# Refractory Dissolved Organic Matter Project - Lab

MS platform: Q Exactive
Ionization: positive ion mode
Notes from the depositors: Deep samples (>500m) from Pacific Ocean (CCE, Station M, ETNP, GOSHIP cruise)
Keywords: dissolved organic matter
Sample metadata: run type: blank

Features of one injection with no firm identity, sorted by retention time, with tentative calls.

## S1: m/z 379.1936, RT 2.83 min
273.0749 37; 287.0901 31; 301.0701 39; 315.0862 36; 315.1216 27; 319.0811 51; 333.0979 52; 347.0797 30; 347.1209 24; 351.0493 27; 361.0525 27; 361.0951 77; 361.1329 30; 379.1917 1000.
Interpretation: The ion is C15H32NaO9+. This ion alone may not settle the call.

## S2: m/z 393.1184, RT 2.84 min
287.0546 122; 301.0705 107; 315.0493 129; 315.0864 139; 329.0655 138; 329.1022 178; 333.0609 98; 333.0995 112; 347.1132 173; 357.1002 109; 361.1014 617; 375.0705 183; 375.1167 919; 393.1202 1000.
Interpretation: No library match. No formula scored well. Neutral losses: CH2O2 to 347.1132, CH2O2 + H2O to 329.1022.

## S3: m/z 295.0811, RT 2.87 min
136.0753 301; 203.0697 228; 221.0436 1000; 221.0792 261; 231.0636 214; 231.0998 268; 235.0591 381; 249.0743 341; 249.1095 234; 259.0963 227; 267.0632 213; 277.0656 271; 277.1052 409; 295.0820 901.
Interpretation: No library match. No formula scored well. Neutral losses: CH2O2 to 249.0743, C2H4O2 to 235.0591, CH2O2 + H2O to 231.0636, C2H2O3 to 221.0792. Fragments with one fitting formula: 136.0753 C8H10NO+.

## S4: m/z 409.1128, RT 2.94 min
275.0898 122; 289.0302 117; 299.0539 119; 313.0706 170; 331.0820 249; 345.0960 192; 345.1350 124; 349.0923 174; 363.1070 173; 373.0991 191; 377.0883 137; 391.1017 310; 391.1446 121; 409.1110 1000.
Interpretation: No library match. No formula scored well. Neutral losses: H2O to 391.1017, CH2O2 to 363.1070, CH2O2 + H2O to 345.0960.

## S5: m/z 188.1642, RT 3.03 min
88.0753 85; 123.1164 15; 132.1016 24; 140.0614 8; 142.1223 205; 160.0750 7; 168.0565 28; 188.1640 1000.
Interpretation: Likely formula C10H21NO2 ([M+H]+, ion C10H22NO2+).
Peak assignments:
  188.1640 C10H22NO2+ precursor
  142.1223 C8H16NO+ (C2H6O lost)
  132.1016 C6H14NO2+ (C4H8 lost)
  123.1164 C9H15+ (CH7NO2 lost)
  88.0753 C4H10NO+

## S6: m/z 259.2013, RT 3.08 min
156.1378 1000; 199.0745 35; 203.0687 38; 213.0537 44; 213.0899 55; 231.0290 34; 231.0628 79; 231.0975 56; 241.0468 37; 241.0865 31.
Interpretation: Best ion formula, uncertain: C13H27N2O3+.
Peak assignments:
  156.1378 C9H18NO+

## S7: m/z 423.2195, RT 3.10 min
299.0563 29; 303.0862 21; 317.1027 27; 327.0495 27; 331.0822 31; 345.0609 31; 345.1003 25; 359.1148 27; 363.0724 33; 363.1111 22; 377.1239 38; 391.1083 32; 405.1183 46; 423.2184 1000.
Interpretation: The ion is C17H36NaO10+. This ion alone may not settle the call.

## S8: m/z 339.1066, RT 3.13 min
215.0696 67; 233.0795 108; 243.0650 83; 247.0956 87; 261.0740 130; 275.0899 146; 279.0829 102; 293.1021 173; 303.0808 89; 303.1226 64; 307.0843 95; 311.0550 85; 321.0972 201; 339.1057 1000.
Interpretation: Likely formula C16H18O8 ([M+H]+, ion C16H19O8+).
Peak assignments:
  339.1057 C16H19O8+ precursor
  275.0899 C15H15O5+ (CH2O2 + H2O lost)
  261.0740 C14H13O5+ (C2H6O3 lost)
  247.0956 C14H15O4+ (C2H4O4 lost)
  243.0650 C14H11O4+ (C2H8O4 lost)
  233.0795 C13H13O4+
  215.0696 C13H11O3+
Ranked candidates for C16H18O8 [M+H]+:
  43% COC(=O)C1(O)OC2CC13C(=CC(=O)C3C)C1(C)COC(=O)C21O
  57% something else

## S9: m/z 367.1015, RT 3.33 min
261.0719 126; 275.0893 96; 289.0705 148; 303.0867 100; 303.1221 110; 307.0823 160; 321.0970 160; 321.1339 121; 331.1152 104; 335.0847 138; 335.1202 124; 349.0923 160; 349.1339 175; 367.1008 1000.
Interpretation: Best ion formula, uncertain: C17H19O9+.

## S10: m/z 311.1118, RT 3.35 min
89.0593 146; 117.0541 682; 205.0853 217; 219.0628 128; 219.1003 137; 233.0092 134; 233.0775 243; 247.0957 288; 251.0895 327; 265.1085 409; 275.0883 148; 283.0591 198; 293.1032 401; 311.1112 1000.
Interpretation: Best ion formula, uncertain: C15H19O7+. This spectrum alone may not be enough to confirm it.
Peak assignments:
  311.1112 C15H19O7+ precursor
  251.0895 C13H15O5+ (C2H4O2 lost)
  247.0957 C14H15O4+ (CH2O2 + H2O lost)
  219.1003 C13H15O3+ (C2H4O4 lost)
  205.0853 C12H13O3+
  117.0541 C5H9O3+
  89.0593 C4H9O2+

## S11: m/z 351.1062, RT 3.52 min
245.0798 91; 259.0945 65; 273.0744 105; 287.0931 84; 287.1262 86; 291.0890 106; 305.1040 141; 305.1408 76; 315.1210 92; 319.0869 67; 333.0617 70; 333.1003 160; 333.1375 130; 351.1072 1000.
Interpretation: Best ion formula, uncertain: C17H19O8+. This ion alone may not settle the call.

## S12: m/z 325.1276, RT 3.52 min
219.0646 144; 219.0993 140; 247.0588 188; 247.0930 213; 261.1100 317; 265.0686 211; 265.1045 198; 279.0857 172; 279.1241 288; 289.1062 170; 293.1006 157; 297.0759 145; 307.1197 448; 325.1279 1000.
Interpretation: Best ion formula, uncertain: C16H21O7+. This spectrum alone may not be enough to confirm it.

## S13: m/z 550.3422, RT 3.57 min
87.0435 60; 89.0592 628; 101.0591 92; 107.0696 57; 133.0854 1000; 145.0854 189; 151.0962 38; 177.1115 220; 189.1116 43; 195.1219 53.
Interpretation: [M+NH4]+ of C23H48O13; a weak lead is OCCOCCOCCOCC(COCCOCCO)(COCCOCCO)COCCOCCO or something close to it.
Peak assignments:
  195.1219 C8H19O5+
  189.1116 C9H17O4+
  177.1115 C8H17O4+
  145.0854 C7H13O3+
  133.0854 C6H13O3+
  107.0696 C4H11O3+
  101.0591 C5H9O2+
  89.0592 C4H9O2+
  87.0435 C4H7O2+

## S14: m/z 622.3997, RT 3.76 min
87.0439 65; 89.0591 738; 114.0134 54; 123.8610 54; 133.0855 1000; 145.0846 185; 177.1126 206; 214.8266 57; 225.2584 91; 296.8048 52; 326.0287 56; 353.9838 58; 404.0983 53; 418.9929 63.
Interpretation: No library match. No formula scored well. Fragments with one fitting formula: 133.0855 C6H13O3+, 89.0591 C4H9O2+, 87.0439 C4H7O2+.

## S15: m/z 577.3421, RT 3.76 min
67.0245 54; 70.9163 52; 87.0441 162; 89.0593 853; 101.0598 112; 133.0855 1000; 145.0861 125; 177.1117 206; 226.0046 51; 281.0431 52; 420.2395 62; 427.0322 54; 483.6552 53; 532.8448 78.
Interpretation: Likely formula C25H52O14 ([M+H]+, ion C25H53O14+).
Peak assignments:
  177.1117 C8H17O4+
  145.0861 C7H13O3+
  133.0855 C6H13O3+
  101.0598 C5H9O2+
  89.0593 C4H9O2+
  87.0441 C4H7O2+

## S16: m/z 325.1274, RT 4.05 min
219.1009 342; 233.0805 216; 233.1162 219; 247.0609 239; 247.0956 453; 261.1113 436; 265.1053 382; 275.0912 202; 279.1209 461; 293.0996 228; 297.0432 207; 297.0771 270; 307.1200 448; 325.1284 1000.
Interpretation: Likely formula C16H20O7 ([M+H]+, ion C16H21O7+).
Peak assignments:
  325.1284 C16H21O7+ precursor
  279.1209 C15H19O5+ (CH2O2 lost)
  265.1053 C14H17O5+ (C2H4O2 lost)
  261.1113 C15H17O4+ (CH2O2 + H2O lost)
  247.0956 C14H15O4+ (C2H6O3 lost)
  233.1162 C14H17O3+ (C2H4O4 lost)
  233.0805 C13H13O4+ (C3H8O3 lost)
  219.1009 C13H15O3+

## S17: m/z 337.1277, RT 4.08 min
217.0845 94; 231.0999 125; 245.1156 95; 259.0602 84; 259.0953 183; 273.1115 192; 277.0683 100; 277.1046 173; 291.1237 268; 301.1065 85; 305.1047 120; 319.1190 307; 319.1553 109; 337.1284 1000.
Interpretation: The ion is C17H21O7+.

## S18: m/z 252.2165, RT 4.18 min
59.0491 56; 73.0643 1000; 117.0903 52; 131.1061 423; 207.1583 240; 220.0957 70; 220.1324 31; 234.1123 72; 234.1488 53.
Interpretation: Likely formula C12H26O4 ([M+NH4]+, ion C12H30NO4+).
Peak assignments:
  207.1583 C10H23O4+ (C2H7N lost)
  131.1061 C7H15O2+
  117.0903 C6H13O2+
  73.0643 C4H9O+
  59.0491 C3H7O+
Ranked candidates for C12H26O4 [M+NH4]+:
  35% 2-[2-(2-ethoxypropoxy)propoxy]-1-methoxypropane, CCOC(C)COC(C)COC(C)COC
  24% 1-ethoxy-2-[2-(2-methoxypropoxy)propoxy]propane, CCOCC(C)OCC(C)OCC(C)OC
  41% something else

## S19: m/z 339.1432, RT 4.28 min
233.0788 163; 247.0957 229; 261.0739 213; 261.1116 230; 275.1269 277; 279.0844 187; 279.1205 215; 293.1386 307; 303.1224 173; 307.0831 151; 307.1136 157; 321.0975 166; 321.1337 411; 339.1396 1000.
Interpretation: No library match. No formula scored well. Neutral losses: 2 H2O to 303.1224, C2H4O2 to 279.1205, CH2O2 + H2O to 275.1269.

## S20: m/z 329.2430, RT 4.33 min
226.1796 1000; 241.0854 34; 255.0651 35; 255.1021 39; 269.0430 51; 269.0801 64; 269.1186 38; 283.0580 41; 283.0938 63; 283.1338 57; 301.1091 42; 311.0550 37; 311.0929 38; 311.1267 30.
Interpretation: Best ion formula, uncertain: C17H33N2O4+. This spectrum alone may not be enough to confirm it.
Peak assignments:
  226.1796 C13H24NO2+

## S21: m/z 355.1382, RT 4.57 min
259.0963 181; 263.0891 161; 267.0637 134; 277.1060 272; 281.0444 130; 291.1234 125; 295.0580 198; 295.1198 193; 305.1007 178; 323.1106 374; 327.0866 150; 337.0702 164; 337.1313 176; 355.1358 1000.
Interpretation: The ion is C17H23O8+.

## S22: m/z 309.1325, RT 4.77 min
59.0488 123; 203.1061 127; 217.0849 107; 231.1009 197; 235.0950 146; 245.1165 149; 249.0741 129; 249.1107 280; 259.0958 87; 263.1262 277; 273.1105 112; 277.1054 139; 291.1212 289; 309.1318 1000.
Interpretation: Likely formula C16H20O6 ([M+H]+, ion C16H21O6+). A better scan would help confirm this.
Peak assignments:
  309.1318 C16H21O6+ precursor
  291.1212 C16H19O5+ (H2O lost)
  277.1054 C15H17O5+ (CH4O lost)
  273.1105 C16H17O4+ (2 H2O lost)
  263.1262 C15H19O4+ (CH2O2 lost)
  259.0958 C15H15O4+ (CH6O2 lost)
  249.1107 C14H17O4+ (C2H4O2 lost)
  249.0741 C13H13O5+ (C3H8O lost)
  245.1165 C15H17O3+ (CH2O2 + H2O lost)
  235.0950 C13H15O4+ (C3H6O2 lost)
  231.1009 C14H15O3+ (C2H6O3 lost)
  217.0849 C13H13O3+ (C3H8O3 lost)
  203.1061 C13H15O2+
  59.0488 C3H7O+

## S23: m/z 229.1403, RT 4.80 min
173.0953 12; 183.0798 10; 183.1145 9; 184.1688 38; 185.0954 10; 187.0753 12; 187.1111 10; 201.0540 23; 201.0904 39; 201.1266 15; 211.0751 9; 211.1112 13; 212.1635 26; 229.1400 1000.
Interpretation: Best ion formula, uncertain: C10H22NaO4+. This ion alone may not settle the call.

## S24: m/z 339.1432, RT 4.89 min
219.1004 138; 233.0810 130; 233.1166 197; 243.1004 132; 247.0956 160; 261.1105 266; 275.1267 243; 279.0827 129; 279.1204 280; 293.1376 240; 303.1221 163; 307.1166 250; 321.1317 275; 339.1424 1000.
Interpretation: Likely formula C17H22O7 ([M+H]+, ion C17H23O7+).
Peak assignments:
  339.1424 C17H23O7+ precursor
  321.1317 C17H21O6+ (H2O lost)
  307.1166 C16H19O6+ (CH4O lost)
  303.1221 C17H19O5+ (2 H2O lost)
  293.1376 C16H21O5+ (CH2O2 lost)
  275.1267 C16H19O4+ (CH2O2 + H2O lost)
  261.1105 C15H17O4+ (C2H6O3 lost)
  247.0956 C14H15O4+ (C3H8O3 lost)
  243.1004 C15H15O3+ (C2H8O4 lost)
  233.1166 C14H17O3+
  219.1004 C13H15O3+

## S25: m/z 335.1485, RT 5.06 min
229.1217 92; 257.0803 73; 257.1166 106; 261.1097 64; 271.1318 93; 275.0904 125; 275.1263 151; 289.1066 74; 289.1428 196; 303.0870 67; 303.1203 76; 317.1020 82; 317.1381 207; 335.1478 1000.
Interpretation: Likely formula C18H22O6 ([M+H]+, ion C18H23O6+).
Peak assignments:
  335.1478 C18H23O6+ precursor
  289.1428 C17H21O4+ (CH2O2 lost)
  289.1066 C16H17O5+ (C2H6O lost)
  275.1263 C16H19O4+ (C2H4O2 lost)
  275.0904 C15H15O5+ (C3H8O lost)
  271.1318 C17H19O3+ (CH2O2 + H2O lost)
  257.1166 C16H17O3+ (C2H6O3 lost)
  257.0803 C15H13O4+ (C3H10O2 lost)
  229.1217 C15H17O2+

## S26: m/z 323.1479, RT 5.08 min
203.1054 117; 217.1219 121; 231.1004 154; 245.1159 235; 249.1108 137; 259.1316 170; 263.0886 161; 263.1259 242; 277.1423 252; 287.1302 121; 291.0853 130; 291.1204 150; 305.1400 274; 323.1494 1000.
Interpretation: Likely formula C17H22O6 ([M+H]+, ion C17H23O6+).
Peak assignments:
  323.1494 C17H23O6+ precursor
  277.1423 C16H21O4+ (CH2O2 lost)
  263.1259 C15H19O4+ (C2H4O2 lost)
  259.1316 C16H19O3+ (CH2O2 + H2O lost)
  249.1108 C14H17O4+ (C3H6O2 lost)
  245.1159 C15H17O3+ (C2H6O3 lost)
  231.1004 C14H15O3+ (C3H8O3 lost)
  217.1219 C14H17O2+
  203.1054 C13H15O2+

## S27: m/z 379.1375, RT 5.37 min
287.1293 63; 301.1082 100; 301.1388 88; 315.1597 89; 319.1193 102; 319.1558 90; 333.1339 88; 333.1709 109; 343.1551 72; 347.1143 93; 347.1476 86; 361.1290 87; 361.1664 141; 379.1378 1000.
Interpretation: Best ion formula, uncertain: C19H23O8+. A better scan would help confirm this.

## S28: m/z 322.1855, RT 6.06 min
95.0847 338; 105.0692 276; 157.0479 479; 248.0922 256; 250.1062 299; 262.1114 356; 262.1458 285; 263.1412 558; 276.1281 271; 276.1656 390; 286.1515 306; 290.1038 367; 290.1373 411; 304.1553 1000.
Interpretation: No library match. No formula scored well. Fragments with one fitting formula: 105.0692 C8H9+, 95.0847 C7H11+.

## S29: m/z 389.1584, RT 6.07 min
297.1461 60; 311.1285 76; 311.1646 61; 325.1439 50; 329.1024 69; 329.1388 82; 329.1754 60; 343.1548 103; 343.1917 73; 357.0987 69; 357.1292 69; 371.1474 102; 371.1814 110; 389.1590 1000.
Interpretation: The ion is C21H25O7+.
